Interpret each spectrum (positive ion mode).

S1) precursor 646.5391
Strong (over 50%) | 395.3673 [C29H47+]
Medium (15 to 50%) | 81.0701 [C6H9+]; 133.1011 [C10H13+]; 145.1012 [C11H13+]; 159.1170 [C12H15+]; 217.1437 [C11H21O4+]
Weak (up to 15%) | 95.0855 [C7H11+]; 97.1013 [C7H13+]; 109.1013 [C8H13+]; 147.1167 [C11H15+]
Interpretation: Ion C40H72NO5+, likely [M+NH4]+ of C40H68O5; structure open. RT 6.2 min.

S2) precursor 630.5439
Strong (over 50%) | 67.0546 [C5H7+]; 81.0702 [C6H9+]; 95.0856 [C7H11+]; 109.1012 [C8H13+]; 121.1012 [C9H13+]; 135.1168 [C10H15+]
Medium (15 to 50%) | 93.0698 [C7H9+]; 107.0856 [C8H11+]; 119.0855 [C9H11+]; 123.1170 [C9H15+]
Interpretation: Best ion formula, uncertain: C40H72NO4+. RT 6.2 min.

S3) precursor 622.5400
Strong (over 50%) | 277.2160 [C18H29O2+]
Medium (15 to 50%) | 59.0497 [C3H7O+]; 81.0701 [C6H9+]; 87.0442 [C4H7O2+]; 95.0856 [C7H11+]; 109.1013 [C8H13+]; 147.1172 [C11H15+]; 323.2582 [C20H35O3+]
Weak (up to 15%) | 69.0704 [C5H9+]; 133.1013 [C10H13+]
Interpretation: Best ion formula, uncertain: C38H72NO5+. RT 6.2 min.

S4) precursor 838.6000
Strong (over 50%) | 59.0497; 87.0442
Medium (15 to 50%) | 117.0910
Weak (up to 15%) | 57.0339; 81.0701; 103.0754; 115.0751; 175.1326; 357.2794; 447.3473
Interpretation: Fragments with one fitting formula: 87.0442 C4H7O2+, 59.0497 C3H7O+, 57.0339 C3H5O+. RT 6.3 min.

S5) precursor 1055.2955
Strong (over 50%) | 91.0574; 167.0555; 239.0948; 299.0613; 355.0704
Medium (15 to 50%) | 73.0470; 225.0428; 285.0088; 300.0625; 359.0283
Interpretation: Likely siloxane background ion. RT 6.4 min.

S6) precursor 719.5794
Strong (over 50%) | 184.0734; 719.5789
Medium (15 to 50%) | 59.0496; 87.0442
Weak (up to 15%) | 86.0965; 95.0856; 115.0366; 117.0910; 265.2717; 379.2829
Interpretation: Fragments with one fitting formula: 95.0856 C7H11+, 87.0442 C4H7O2+, 86.0965 C5H12N+, 59.0496 C3H7O+. RT 6.6 min.

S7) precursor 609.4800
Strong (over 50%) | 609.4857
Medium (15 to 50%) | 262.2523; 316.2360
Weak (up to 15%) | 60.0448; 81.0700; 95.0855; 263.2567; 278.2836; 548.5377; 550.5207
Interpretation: Fragments with one fitting formula: 95.0855 C7H11+, 81.0700 C6H9+, 60.0448 C2H6NO+. RT 6.6 min.

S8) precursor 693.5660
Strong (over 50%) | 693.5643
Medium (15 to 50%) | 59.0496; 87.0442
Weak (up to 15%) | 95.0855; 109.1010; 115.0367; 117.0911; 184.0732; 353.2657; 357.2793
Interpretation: Fragments with one fitting formula: 109.1010 C8H13+, 95.0855 C7H11+, 87.0442 C4H7O2+, 59.0496 C3H7O+. RT 6.6 min.

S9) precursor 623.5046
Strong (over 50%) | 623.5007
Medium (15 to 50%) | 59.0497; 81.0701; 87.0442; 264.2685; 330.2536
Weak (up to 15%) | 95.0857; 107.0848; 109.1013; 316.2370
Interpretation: Fragments with one fitting formula: 109.1013 C8H13+, 107.0848 C8H11+, 95.0857 C7H11+, 87.0442 C4H7O2+, 81.0701 C6H9+, 59.0497 C3H7O+. RT 6.7 min.

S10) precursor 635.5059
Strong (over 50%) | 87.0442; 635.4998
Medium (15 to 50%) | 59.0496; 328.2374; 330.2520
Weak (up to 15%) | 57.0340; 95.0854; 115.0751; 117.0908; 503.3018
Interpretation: Fragments with one fitting formula: 87.0442 C4H7O2+, 59.0496 C3H7O+. RT 6.8 min.

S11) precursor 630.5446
Strong (over 50%) | 67.0546 [C5H7+]; 81.0701 [C6H9+]; 95.0856 [C7H11+]; 109.1013 [C8H13+]; 121.1013 [C9H13+]
Medium (15 to 50%) | 93.0698 [C7H9+]; 107.0855 [C8H11+]; 135.1169 [C10H15+]; 243.2114 [C18H27+]; 307.2637 [C20H35O2+]
Interpretation: Best ion formula, uncertain: C40H72NO4+. RT 6.8 min.

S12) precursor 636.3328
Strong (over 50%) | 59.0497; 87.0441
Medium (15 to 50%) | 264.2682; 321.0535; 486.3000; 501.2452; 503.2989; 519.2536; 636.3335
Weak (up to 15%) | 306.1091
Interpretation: Fragments with one fitting formula: 87.0441 C4H7O2+, 59.0497 C3H7O+. RT 7.0 min.

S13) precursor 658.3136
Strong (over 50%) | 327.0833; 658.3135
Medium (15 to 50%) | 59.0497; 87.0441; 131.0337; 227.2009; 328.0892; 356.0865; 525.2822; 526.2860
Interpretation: Fragments with one fitting formula: 87.0441 C4H7O2+, 59.0497 C3H7O+. RT 7.0 min.

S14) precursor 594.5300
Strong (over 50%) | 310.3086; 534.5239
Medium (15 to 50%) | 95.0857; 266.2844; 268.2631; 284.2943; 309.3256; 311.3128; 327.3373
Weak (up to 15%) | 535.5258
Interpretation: Fragments with one fitting formula: 95.0857 C7H11+. RT 7.2 min.

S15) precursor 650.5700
Strong (over 50%) | 67.0546 [C5H7+]; 81.0702 [C6H9+]; 95.0855 [C7H11+]; 109.1011 [C8H13+]
Medium (15 to 50%) | 59.0496 [C3H7O+]; 69.0703 [C5H9+]; 121.1009 [C9H13+]; 264.2677 [C18H34N+]; 307.2622 [C20H35O2+]; 583.4660
Interpretation: Best ion formula, uncertain: C40H76NO5+. Another ion of the same compound would help confirm this. RT 7.4 min.

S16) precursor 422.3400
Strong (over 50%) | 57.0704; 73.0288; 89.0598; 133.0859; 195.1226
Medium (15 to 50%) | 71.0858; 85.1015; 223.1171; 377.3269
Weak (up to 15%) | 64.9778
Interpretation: Fragments with one fitting formula: 89.0598 C4H9O2+, 85.1015 C6H13+, 73.0288 C3H5O2+, 71.0858 C5H11+, 57.0704 C4H9+. Often a marker: 89.0598 (polyethylene glycol unit); isomers are possible. RT 7.5 min.

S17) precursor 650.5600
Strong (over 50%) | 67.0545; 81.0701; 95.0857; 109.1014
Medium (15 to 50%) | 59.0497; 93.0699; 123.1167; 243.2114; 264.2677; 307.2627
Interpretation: Fragments with one fitting formula: 123.1167 C9H15+, 109.1014 C8H13+, 95.0857 C7H11+, 93.0699 C7H9+, 81.0701 C6H9+, 67.0545 C5H7+, 59.0497 C3H7O+. Ranked ion formulas (unconfirmed): C42H72N3O2+ (score 0.09, explains 97%). RT 7.6 min.

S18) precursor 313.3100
Strong (over 50%) | 57.0704 [C4H9+]; 71.0859 [C5H11+]
Medium (15 to 50%) | 81.0701 [C6H9+]; 85.1013 [C6H13+]; 95.0857 [C7H11+]; 285.2783 [C18H37O2+ (loss of C2H4)]
Weak (up to 15%) | 69.0703 [C5H9+]; 83.0858 [C6H11+]; 103.0753 [C5H11O2+]; 121.1009 [C9H13+]
Interpretation: Ion C20H41O2+, likely [M+H]+ of C20H40O2; structure open. Likely class: Fatty Acyls. RT 8.6 min.
Chance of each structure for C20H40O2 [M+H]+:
- ethyl stearate, CCCCCCCCCCCCCCCCCC(=O)OCC 30%
- something else 70%

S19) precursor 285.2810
Strong (over 50%) | 57.0704 [C4H9+]; 71.0859 [C5H11+]; 253.0849
Medium (15 to 50%) | 69.0702 [C5H9+]; 83.0857 [C6H11+]; 85.1015 [C6H13+]; 89.0597; 95.0857 [C7H11+]; 109.1012 [C8H13+]; 135.1168 [C10H15+]
Interpretation: [M+H]+ of C18H36O2; probably stearic acid, CCCCCCCCCCCCCCCCCC(=O)O or a near isomer. Likely class: Fatty Acyls. RT 8.9 min.
Chance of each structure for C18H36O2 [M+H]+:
- stearic acid, CCCCCCCCCCCCCCCCCC(=O)O 25%
- ethyl hexadecanoate, CCCCCCCCCCCCCCCC(=O)OCC 6%
- something else 69%

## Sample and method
Organism: Homo sapiens
Instrument: Q Exactive
Method: C18 positive ESI, Q Exactive
Extract: ethanol-water (9:1)
Material: feces
Clinical group: healthy
Data set: Amerindians UrbanizationGradient
